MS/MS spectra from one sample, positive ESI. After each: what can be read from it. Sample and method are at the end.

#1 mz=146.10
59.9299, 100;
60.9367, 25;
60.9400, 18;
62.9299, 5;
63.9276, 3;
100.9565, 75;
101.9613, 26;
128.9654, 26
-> Reads as inorganic or metal-containing ion. It comes off at 18.2 min.

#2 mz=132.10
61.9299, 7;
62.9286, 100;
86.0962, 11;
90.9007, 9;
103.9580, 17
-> Low-mass fragments fit 86.0962 C5H12N+. Formula: undetermined. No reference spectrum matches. It comes off at 18.2 min.

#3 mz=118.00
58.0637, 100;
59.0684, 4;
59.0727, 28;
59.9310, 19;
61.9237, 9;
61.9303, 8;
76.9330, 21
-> Reads as inorganic or metal-containing ion. A better scan would help confirm this. It comes off at 18.2 min.

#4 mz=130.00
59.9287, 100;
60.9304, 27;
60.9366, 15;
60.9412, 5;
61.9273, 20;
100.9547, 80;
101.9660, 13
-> Reads as inorganic or metal-containing ion. It comes off at 18.2 min.

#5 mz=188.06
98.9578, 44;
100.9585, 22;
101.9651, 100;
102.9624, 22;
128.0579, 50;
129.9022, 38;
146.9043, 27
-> Reads as inorganic or metal-containing ion. A better scan would help confirm this. It comes off at 18.2 min.

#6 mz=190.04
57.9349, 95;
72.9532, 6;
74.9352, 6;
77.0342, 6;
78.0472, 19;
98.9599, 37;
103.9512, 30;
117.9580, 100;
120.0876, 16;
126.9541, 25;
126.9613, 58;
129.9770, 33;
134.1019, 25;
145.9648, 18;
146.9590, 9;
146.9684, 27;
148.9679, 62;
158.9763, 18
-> Reads as inorganic or metal-containing ion. A better scan would help confirm this. It comes off at 18.2 min.

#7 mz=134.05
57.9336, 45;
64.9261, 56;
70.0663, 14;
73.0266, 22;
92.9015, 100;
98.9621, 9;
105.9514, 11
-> Reads as inorganic or metal-containing ion. It comes off at 18.2 min.

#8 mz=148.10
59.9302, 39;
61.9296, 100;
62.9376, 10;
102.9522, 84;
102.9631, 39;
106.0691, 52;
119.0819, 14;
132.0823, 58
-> Reads as inorganic or metal-containing ion. A better scan would help confirm this. It comes off at 18.2 min.

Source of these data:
Organism or sample type: Mus musculus
MS platform: ABI Sciex 5600 TripleTOF
Material: serum
Treatment: untreated control
Genotype: wild type
Run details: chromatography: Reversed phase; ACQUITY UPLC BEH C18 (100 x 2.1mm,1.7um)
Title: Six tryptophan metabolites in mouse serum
